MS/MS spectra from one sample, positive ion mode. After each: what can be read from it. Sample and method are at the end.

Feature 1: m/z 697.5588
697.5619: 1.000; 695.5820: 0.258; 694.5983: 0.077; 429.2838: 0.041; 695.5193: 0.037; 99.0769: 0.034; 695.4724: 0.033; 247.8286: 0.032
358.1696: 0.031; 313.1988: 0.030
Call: Best ion formula, uncertain: C44H74NO5+. What was isolated is the M+1 isotope of that ion. RT 423 s.

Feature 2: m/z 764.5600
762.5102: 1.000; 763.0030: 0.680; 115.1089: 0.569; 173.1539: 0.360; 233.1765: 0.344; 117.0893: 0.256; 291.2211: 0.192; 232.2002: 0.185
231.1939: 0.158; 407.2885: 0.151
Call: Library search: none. No confident formula. RT 432 s.

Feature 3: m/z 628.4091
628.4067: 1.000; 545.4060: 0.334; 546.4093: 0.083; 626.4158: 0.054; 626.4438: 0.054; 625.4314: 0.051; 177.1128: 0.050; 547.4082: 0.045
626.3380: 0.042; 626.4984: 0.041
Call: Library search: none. No confident formula. RT 328 s.

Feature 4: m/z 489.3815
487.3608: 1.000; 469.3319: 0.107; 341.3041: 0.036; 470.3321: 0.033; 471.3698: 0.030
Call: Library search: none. Candidate ion formulas, none certain: C27H53O7+ 0.62. The first would be C27H52O7 as [M+H]+. RT 305 s.

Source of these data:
Organism or sample type: Homo sapiens
Instrument: maXis
Sample metadata: material: skin; clinical group: healthy
Study: DrugMetabolism
